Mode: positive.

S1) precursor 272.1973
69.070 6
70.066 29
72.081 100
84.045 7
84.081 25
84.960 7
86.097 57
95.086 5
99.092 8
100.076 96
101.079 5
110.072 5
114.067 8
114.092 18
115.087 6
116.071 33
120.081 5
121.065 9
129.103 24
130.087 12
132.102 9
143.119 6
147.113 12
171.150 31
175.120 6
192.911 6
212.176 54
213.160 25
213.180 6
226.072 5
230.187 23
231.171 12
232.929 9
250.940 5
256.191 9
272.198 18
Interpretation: Tentatively N-[4-[3-acetamidopropyl(acetyl)amino]butyl]acetamide, CC(=O)NCCCCN(CCCNC(C)=O)C(C)=O (C13H25N3O3, [M+H]+). Likely class: Carboxylic acids and derivatives. Estimated probability 0.52. RT 1.2 min.
Annotated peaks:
- 272.198 precursor
- 231.171 C11H23N2O3+ (loss of C2H3N)
- 230.187 C11H24N3O2+ (loss of C2H2O)
- 213.160 C11H21N2O2+ (loss of C2H5NO)
- 212.176 C11H22N3O+ (loss of C2H4O2)
- 171.150 C9H19N2O+
- 147.113 C6H15N2O2+
- 143.119 C7H15N2O+
- 132.102 C6H14NO2+
- 130.087 C6H12NO2+
- 129.103 C6H13N2O+
- 121.065 C8H9O+
- 120.081 C8H10N+
- 116.071 C5H10NO2+
- 115.087 C5H11N2O+
- 114.092 C6H12NO+
- 114.067 C4H8N3O+
- 110.072 C5H8N3+
- 100.076 C5H10NO+
- 99.092 C5H11N2+
- 95.086 C7H11+
- 86.097 C5H12N+
- 84.081 C5H10N+
- 84.045 C4H6NO+
- 72.081 C4H10N+
- 70.066 C4H8N+
- 69.070 C5H9+
Structure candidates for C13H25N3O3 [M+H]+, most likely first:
- N-[4-[3-acetamidopropyl(acetyl)amino]butyl]acetamide, CC(=O)NCCCCN(CCCNC(C)=O)C(C)=O (0.52)
- something else (0.48)

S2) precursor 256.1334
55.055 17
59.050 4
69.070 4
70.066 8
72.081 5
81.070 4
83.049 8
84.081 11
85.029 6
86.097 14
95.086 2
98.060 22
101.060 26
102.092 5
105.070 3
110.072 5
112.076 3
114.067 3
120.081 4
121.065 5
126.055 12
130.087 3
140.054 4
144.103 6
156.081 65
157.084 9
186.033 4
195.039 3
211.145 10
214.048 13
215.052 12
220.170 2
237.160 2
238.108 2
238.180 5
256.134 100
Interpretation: Ion C16H18NO2+, likely [M]+ of C16H18NO2; structure open. Estimated probability 0.89. RT 2.0 min.
Annotated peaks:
- 256.134 precursor
- 156.081 C11H10N+
- 126.055 C6H8NO2+
- 121.065 C8H9O+
- 120.081 C8H10N+
- 112.076 C6H10NO+
- 102.092 C5H12NO+
- 101.060 C5H9O2+
- 98.060 C5H8NO+
- 86.097 C5H12N+
- 85.029 C4H5O2+
- 84.081 C5H10N+
- 83.049 C5H7O+
- 81.070 C6H9+
- 72.081 C4H10N+
- 70.066 C4H8N+
- 69.070 C5H9+
- 59.050 C3H7O+
- 55.055 C4H7+
Structure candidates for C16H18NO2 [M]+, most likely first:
- O=C(O)CCCC[n+]1ccc(-c2ccccc2)cc1 (in silico) (0.20)
- something else (0.80)

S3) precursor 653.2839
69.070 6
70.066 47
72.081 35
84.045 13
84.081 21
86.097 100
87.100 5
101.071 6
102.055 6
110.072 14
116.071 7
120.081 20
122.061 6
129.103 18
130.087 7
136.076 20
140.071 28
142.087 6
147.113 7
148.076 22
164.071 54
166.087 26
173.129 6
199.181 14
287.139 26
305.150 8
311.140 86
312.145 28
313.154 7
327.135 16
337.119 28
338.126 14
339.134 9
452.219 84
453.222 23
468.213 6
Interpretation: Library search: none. Formula: undetermined. Small ions: 173.129 C8H17N2O2+, 147.113 C6H15N2O2+, 142.087 C7H12NO2+, 140.071 C7H10NO2+, 136.076 C8H10NO+, 130.087 C6H12NO2+, 129.103 C6H13N2O+, 122.061 C7H8NO+, 120.081 C8H10N+, 116.071 C5H10NO2+, 110.072 C5H8N3+, 102.055 C4H8NO2+, 101.071 C4H9N2O+, 86.097 C5H12N+, 84.081 C5H10N+, 84.045 C4H6NO+, 72.081 C4H10N+, 70.066 C4H8N+, 69.070 C5H9+. Often a marker: 136.076 (tyrosine immonium), 120.081 (phenylalanine immonium), 86.097 (leucine or isoleucine immonium); isomers are possible. RT 2.3 min.

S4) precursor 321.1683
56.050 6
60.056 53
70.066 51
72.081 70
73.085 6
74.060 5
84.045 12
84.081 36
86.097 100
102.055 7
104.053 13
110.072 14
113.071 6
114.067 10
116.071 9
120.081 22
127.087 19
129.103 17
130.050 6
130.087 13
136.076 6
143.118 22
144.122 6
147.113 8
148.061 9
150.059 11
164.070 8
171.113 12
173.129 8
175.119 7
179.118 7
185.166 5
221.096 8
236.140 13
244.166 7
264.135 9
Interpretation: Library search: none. Formula: undetermined. Small ions: 173.129 C8H17N2O2+, 171.113 C8H15N2O2+, 147.113 C6H15N2O2+, 143.118 C7H15N2O+, 136.076 C8H10NO+, 130.087 C6H12NO2+, 130.050 C5H8NO3+, 129.103 C6H13N2O+, 127.087 C6H11N2O+, 120.081 C8H10N+, 116.071 C5H10NO2+, 114.067 C4H8N3O+, 113.071 C5H9N2O+, 110.072 C5H8N3+, 102.055 C4H8NO2+, 86.097 C5H12N+, 84.081 C5H10N+, 84.045 C4H6NO+, 74.060 C3H8NO+, 72.081 C4H10N+, 70.066 C4H8N+, 56.050 C3H6N+. Often a marker: 120.081 (phenylalanine immonium), 86.097 (leucine or isoleucine immonium), 84.081 (lysine or pipecolate immonium); isomers are possible. RT 1.1 min.

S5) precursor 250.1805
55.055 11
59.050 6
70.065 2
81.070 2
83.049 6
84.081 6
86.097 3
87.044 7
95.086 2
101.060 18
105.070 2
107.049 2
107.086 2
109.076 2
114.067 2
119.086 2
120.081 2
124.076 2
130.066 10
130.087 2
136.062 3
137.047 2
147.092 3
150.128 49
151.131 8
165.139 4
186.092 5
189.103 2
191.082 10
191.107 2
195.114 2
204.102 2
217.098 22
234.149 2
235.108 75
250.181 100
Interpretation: Tentative composition C15H24NO2+. RT 2.4 min.

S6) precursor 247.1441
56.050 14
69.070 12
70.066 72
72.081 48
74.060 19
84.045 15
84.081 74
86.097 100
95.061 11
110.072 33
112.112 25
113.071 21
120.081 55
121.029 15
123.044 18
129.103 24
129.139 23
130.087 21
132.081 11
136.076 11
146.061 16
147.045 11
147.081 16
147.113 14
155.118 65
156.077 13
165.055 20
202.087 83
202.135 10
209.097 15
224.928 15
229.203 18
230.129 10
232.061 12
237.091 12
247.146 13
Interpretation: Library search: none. Ranked ion formulas (unconfirmed): C14H19N2O2+, score 0.42. Neutral losses: C2H7N to 202.087. Small ions: 155.118 C8H15N2O+, 136.076 C8H10NO+, 132.081 C9H10N+, 130.087 C6H12NO2+, 129.139 C7H17N2+, 129.103 C6H13N2O+, 123.044 C7H7O2+, 120.081 C8H10N+, 113.071 C5H9N2O+, 112.112 C7H14N+, 110.072 C5H8N3+, 95.061 C5H7N2+, 86.097 C5H12N+, 84.081 C5H10N+, 84.045 C4H6NO+, 74.060 C3H8NO+, 72.081 C4H10N+, 70.066 C4H8N+, 69.070 C5H9+, 56.050 C3H6N+. Often a marker: 120.081 (phenylalanine immonium), 110.072 (histidine immonium), 86.097 (leucine or isoleucine immonium); isomers are possible. RT 1.4 min.

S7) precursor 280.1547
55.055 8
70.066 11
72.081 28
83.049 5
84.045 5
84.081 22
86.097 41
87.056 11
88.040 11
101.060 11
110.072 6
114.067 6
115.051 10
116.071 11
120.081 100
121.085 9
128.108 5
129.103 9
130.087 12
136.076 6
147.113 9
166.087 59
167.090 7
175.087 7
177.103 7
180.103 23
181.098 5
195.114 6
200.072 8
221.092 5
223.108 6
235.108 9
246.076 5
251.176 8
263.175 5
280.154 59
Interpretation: Tentative composition C15H22NO4+. Estimated probability 0.70. RT 1.1 min.
Annotated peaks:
- 280.154 precursor
- 200.072 C12H10NO2+ (loss of C3H12O2)
- 180.103 C10H14NO2+
- 166.087 C9H12NO2+
- 136.076 C8H10NO+
- 130.087 C6H12NO2+
- 128.108 C7H14NO+
- 120.081 C8H10N+
- 116.071 C5H10NO2+
- 101.060 C5H9O2+
- 88.040 C3H6NO2+
- 86.097 C5H12N+
- 84.081 C5H10N+
- 84.045 C4H6NO+
- 83.049 C5H7O+
- 72.081 C4H10N+
- 70.066 C4H8N+
- 55.055 C4H7+

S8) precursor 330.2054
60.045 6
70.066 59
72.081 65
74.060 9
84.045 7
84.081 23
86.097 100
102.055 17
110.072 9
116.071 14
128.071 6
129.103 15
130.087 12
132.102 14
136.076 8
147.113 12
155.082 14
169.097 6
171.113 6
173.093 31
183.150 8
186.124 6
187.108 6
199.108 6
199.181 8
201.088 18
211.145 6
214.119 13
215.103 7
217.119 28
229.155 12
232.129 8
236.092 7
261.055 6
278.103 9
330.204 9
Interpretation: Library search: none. Formula: undetermined. Small ions: 136.076 C8H10NO+, 132.102 C6H14NO2+, 130.087 C6H12NO2+, 129.103 C6H13N2O+, 128.071 C6H10NO2+, 116.071 C5H10NO2+, 110.072 C5H8N3+, 102.055 C4H8NO2+, 86.097 C5H12N+, 84.081 C5H10N+, 84.045 C4H6NO+, 74.060 C3H8NO+, 72.081 C4H10N+, 70.066 C4H8N+, 60.045 C2H6NO+. Often a marker: 86.097 (leucine or isoleucine immonium), 84.081 (lysine or pipecolate immonium), 70.066 (proline immonium); isomers are possible. RT 1.1 min.

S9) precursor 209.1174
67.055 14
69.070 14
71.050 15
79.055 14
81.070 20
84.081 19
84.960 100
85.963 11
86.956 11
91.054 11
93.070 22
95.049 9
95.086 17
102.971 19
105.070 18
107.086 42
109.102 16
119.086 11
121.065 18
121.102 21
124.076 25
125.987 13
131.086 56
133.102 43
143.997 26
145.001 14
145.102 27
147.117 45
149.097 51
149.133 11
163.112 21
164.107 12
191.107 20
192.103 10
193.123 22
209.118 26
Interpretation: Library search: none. Formula: undetermined. Neutral losses: H2O to 191.107, CH2O2 to 163.112, C2H4O2 to 149.097, CH2O2 + H2O to 145.102. Small ions: 164.107 C10H14NO+, 163.112 C11H15O+, 149.133 C11H17+, 149.097 C10H13O+, 147.117 C11H15+, 145.102 C11H13+, 133.102 C10H13+, 131.086 C10H11+, 121.102 C9H13+, 121.065 C8H9O+, 119.086 C9H11+, 109.102 C8H13+, 107.086 C8H11+, 105.070 C8H9+, 95.086 C7H11+, 95.049 C6H7O+, 93.070 C7H9+, 91.054 C7H7+, 84.081 C5H10N+, 81.070 C6H9+, 79.055 C6H7+, 71.050 C4H7O+, 69.070 C5H9+, 67.055 C5H7+. Often a marker: 84.081 (lysine or pipecolate immonium); isomers are possible. RT 2.1 min.

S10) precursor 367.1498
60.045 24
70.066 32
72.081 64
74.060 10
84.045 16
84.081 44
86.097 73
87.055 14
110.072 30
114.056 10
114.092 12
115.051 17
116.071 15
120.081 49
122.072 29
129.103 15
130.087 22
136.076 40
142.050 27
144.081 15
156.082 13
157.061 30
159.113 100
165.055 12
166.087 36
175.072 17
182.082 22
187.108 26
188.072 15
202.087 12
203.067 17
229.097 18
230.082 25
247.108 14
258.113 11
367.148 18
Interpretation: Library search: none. Ranked ion formulas (unconfirmed): C17H23N2O7+, score 0.20. Small ions: 159.113 C7H15N2O2+, 157.061 C6H9N2O3+, 156.082 C11H10N+, 144.081 C10H10N+, 142.050 C6H8NO3+, 136.076 C8H10NO+, 130.087 C6H12NO2+, 129.103 C6H13N2O+, 122.072 C6H8N3+, 120.081 C8H10N+, 116.071 C5H10NO2+, 115.051 C4H7N2O2+, 114.092 C6H12NO+, 114.056 C5H8NO2+, 110.072 C5H8N3+, 87.055 C3H7N2O+, 86.097 C5H12N+, 84.081 C5H10N+, 84.045 C4H6NO+, 74.060 C3H8NO+, 72.081 C4H10N+, 70.066 C4H8N+, 60.045 C2H6NO+. Often a marker: 136.076 (tyrosine immonium), 120.081 (phenylalanine immonium), 110.072 (histidine immonium); isomers are possible. RT 1.2 min.

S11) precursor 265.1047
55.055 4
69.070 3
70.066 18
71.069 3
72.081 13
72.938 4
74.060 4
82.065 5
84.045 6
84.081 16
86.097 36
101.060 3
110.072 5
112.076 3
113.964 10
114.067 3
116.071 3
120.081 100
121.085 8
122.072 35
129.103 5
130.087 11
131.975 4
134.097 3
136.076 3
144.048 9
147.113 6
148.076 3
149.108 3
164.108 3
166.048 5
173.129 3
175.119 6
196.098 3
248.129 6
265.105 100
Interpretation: Tentative composition C9H17N2O7+. The call may need more than this one scan. Estimated probability 0.56. RT 1.4 min.
Annotated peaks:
- 265.105 precursor
- 147.113 C6H15N2O2+
- 130.087 C6H12NO2+
- 129.103 C6H13N2O+
- 120.081 C8H10N+
- 86.097 C5H12N+
- 84.081 C5H10N+
- 84.045 C4H6NO+
- 82.065 C5H8N+
- 72.081 C4H10N+
- 70.066 C4H8N+

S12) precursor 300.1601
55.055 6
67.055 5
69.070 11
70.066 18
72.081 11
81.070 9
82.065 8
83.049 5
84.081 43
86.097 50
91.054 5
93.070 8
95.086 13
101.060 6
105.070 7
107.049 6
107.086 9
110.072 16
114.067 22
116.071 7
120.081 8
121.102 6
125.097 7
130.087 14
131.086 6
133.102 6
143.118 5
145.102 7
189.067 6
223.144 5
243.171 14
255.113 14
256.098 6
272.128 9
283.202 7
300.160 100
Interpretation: Tentative composition C18H22NO3+. Estimated probability 0.53. RT 2.5 min.
Annotated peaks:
- 300.160 precursor
- 272.128 C16H18NO3+ (loss of C2H4)
- 256.098 C15H14NO3+ (loss of C3H8)
- 145.102 C11H13+
- 133.102 C10H13+
- 131.086 C10H11+
- 130.087 C6H12NO2+
- 125.097 C8H13O+
- 121.102 C9H13+
- 120.081 C8H10N+
- 107.086 C8H11+
- 107.049 C7H7O+
- 105.070 C8H9+
- 101.060 C5H9O2+
- 95.086 C7H11+
- 93.070 C7H9+
- 91.054 C7H7+
- 86.097 C5H12N+
- 84.081 C5H10N+
- 83.049 C5H7O+
- 82.065 C5H8N+
- 81.070 C6H9+
- 72.081 C4H10N+
- 70.066 C4H8N+
- 69.070 C5H9+
- 67.055 C5H7+
- 55.055 C4H7+

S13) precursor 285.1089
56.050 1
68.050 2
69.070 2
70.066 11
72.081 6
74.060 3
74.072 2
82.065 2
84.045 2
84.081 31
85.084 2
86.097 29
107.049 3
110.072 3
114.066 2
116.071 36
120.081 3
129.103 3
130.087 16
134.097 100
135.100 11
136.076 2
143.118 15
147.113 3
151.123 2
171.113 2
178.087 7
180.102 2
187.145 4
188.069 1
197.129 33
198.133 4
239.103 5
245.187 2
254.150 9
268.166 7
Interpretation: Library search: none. Ranked ion formulas (unconfirmed): C12H17N2O6+, score 0.89. The first would be C12H16N2O6 as [M+H]+. If C12H17N2O6+: peaks explained: 239.103 C11H15N2O4+, 197.129 C10H17N2O2+, 178.087 C10H12NO2+, 134.097 C9H12N+, 130.087 C6H12NO2+, 116.071 C5H10NO2+, 86.097 C5H12N+, 84.081 C5H10N+, 72.081 C4H10N+, 70.066 C4H8N+. RT 1.7 min.

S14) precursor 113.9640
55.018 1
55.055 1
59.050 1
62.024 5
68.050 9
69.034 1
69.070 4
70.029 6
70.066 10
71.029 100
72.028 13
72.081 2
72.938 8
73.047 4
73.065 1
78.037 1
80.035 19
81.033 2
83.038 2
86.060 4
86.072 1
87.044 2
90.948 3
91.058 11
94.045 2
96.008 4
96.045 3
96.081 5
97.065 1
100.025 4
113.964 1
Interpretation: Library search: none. Formula: undetermined. RT 1.8 min.

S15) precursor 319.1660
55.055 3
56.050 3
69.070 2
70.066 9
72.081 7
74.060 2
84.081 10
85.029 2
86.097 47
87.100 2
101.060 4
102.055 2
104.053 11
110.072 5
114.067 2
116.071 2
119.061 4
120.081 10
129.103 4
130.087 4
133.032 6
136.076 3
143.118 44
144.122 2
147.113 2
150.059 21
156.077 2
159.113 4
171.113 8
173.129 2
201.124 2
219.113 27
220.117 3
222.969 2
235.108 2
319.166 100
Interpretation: Tentative composition C17H23N2O4+. The call may need more than this one scan. Estimated probability 0.72. RT 1.8 min.
Annotated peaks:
- 319.166 precursor
- 235.108 C12H15N2O3+ (loss of C5H8O)
- 219.113 C12H15N2O2+
- 171.113 C8H15N2O2+
- 159.113 C7H15N2O2+
- 147.113 C6H15N2O2+
- 143.118 C7H15N2O+
- 136.076 C8H10NO+
- 130.087 C6H12NO2+
- 129.103 C6H13N2O+
- 120.081 C8H10N+
- 119.061 C7H7N2+
- 116.071 C5H10NO2+
- 101.060 C5H9O2+
- 86.097 C5H12N+
- 84.081 C5H10N+
- 72.081 C4H10N+
- 70.066 C4H8N+
- 56.050 C3H6N+
- 55.055 C4H7+

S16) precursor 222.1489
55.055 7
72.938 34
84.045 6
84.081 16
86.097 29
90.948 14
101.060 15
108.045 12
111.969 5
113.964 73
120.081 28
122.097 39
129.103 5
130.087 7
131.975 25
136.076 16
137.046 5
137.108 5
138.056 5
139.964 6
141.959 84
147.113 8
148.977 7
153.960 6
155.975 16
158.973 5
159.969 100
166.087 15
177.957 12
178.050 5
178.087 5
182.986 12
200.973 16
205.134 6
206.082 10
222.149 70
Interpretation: Tentative composition C13H20NO2+. The call may need more than this one scan. Some main peaks are unassigned, so the spectrum may be mixed. RT 1.2 min.

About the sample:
Sample origin: Mus musculus
MS platform: Q-Exactive
Preparation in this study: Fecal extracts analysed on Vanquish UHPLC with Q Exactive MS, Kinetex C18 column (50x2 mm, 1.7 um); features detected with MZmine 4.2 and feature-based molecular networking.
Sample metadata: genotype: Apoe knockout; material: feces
Title: ApoEKO IHC mousegut
